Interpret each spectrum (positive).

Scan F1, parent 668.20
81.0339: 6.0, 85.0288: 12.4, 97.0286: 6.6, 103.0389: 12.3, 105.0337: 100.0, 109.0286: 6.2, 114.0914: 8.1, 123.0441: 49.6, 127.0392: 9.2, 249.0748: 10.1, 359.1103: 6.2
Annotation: Fragments with one fitting formula: 127.0392 C6H7O3+, 123.0441 C7H7O2+, 114.0914 C6H12NO+, 109.0286 C6H5O2+, 103.0389 C4H7O3+, 97.0286 C5H5O2+, 85.0288 C4H5O2+, 81.0339 C5H5O+. No formula scored well. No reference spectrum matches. Elutes at 3.0 min.

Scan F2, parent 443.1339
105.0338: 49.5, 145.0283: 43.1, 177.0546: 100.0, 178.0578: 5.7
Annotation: No formula scored well. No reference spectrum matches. Elutes at 3.0 min.

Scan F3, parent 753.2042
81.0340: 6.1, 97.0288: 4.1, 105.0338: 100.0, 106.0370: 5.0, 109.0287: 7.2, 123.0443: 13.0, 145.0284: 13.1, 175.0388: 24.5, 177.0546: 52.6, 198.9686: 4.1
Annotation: Fragments with one fitting formula: 123.0443 C7H7O2+, 109.0287 C6H5O2+, 81.0340 C5H5O+. No formula scored well. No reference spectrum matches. Elutes at 3.0 min.

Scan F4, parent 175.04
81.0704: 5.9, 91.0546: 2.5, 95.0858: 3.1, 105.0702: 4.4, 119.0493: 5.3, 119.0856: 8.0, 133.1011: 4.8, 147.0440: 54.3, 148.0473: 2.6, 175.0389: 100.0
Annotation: No formula scored well. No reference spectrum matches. Elutes at 3.0 min.

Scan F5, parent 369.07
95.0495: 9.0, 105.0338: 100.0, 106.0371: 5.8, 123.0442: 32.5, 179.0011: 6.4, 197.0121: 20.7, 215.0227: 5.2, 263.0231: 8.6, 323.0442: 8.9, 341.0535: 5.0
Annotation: Fragments with one fitting formula: 123.0442 C7H7O2+, 95.0495 C6H7O+. No formula scored well. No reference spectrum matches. Elutes at 3.1 min.

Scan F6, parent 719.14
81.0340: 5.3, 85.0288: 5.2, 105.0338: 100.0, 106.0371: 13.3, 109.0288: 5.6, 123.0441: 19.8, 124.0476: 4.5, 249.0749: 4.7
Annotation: Fragments with one fitting formula: 123.0441 C7H7O2+, 109.0288 C6H5O2+, 85.0288 C4H5O2+, 81.0340 C5H5O+. No formula scored well. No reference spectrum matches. Elutes at 3.1 min.

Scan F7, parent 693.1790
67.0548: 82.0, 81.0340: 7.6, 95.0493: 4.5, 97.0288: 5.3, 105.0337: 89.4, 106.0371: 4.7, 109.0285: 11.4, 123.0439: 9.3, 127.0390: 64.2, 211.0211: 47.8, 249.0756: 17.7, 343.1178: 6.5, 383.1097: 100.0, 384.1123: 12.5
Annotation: Fragments with one fitting formula: 127.0390 C6H7O3+, 123.0439 C7H7O2+, 109.0285 C6H5O2+, 97.0288 C5H5O2+, 81.0340 C5H5O+, 67.0548 C5H7+. No formula scored well. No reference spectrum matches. Elutes at 3.1 min.

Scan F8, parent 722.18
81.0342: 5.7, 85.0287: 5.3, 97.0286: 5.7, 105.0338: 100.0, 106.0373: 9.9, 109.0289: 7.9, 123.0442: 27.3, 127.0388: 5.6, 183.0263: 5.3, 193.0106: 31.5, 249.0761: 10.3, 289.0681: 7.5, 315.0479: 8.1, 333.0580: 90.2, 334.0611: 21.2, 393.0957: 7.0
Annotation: Fragments with one fitting formula: 127.0388 C6H7O3+, 123.0442 C7H7O2+, 109.0289 C6H5O2+, 97.0286 C5H5O2+, 85.0287 C4H5O2+. No formula scored well. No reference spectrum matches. Elutes at 3.1 min.

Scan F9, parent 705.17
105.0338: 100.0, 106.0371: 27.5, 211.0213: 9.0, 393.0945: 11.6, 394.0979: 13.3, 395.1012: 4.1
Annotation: Ion C34H32NaO15+, likely [M+Na]+ of C34H32O15; structure open. What was isolated is the M+2 isotope of that ion. Elutes at 3.2 min.

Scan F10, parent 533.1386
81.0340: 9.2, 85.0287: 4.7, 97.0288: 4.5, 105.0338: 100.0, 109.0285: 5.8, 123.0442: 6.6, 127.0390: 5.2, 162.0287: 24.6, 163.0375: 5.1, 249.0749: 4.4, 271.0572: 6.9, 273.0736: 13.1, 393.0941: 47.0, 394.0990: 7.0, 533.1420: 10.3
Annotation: Fragments with one fitting formula: 127.0390 C6H7O3+, 123.0442 C7H7O2+, 109.0285 C6H5O2+, 81.0340 C5H5O+. No formula scored well. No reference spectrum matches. Elutes at 3.3 min.

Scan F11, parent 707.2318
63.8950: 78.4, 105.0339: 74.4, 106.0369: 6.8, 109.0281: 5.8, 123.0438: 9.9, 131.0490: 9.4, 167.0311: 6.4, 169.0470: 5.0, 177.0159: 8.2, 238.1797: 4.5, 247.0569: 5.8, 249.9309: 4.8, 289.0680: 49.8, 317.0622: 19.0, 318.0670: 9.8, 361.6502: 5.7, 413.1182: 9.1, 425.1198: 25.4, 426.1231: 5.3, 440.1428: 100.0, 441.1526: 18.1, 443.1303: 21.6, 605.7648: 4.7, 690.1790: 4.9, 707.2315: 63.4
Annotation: Fragments with one fitting formula: 123.0438 C7H7O2+, 109.0281 C6H5O2+. No formula scored well. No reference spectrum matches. Elutes at 3.4 min.

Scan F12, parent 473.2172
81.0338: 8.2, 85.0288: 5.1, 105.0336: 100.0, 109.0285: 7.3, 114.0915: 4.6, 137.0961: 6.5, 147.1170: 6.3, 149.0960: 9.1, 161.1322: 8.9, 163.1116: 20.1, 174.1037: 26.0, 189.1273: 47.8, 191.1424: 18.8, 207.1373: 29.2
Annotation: Fragments with one fitting formula: 163.1116 C11H15O+, 161.1322 C12H17+, 149.0960 C10H13O+, 147.1170 C11H15+, 137.0961 C9H13O+, 109.0285 C6H5O2+, 85.0288 C4H5O2+, 81.0338 C5H5O+. No formula scored well. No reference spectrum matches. Elutes at 3.4 min.

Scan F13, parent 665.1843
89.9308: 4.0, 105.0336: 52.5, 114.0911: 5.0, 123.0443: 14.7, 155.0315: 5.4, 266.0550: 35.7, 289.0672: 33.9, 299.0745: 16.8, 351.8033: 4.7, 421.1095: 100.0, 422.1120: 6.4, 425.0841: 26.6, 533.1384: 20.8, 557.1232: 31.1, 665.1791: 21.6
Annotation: Fragments with one fitting formula: 123.0443 C7H7O2+. No formula scored well. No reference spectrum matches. Elutes at 3.4 min.

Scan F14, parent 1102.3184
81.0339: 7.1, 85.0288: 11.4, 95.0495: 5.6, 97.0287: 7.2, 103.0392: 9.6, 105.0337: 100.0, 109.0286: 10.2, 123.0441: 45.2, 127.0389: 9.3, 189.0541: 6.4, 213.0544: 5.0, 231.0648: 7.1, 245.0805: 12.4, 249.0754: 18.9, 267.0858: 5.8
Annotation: Fragments with one fitting formula: 127.0389 C6H7O3+, 123.0441 C7H7O2+, 109.0286 C6H5O2+, 103.0392 C4H7O3+, 97.0287 C5H5O2+, 95.0495 C6H7O+, 85.0288 C4H5O2+, 81.0339 C5H5O+. No formula scored well. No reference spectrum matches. Elutes at 3.5 min.

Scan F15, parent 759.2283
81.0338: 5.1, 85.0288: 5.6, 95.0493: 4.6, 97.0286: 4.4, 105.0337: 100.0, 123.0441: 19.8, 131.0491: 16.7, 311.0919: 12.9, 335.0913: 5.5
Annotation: Fragments with one fitting formula: 123.0441 C7H7O2+, 85.0288 C4H5O2+, 81.0338 C5H5O+. No formula scored well. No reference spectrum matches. Elutes at 3.5 min.

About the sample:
Species: Euphorbiaceae
Mass spectrometer: Q-Exactive Plus
Preparation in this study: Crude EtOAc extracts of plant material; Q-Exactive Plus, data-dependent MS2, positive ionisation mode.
Method: Q-Exactive Plus, ddMS2, positive mode
Material: plant crude extract
Extract: ethyl acetate
Setting: New Caledonia
Data set: New Caledonian Euphorbiaceae part1
MassIVE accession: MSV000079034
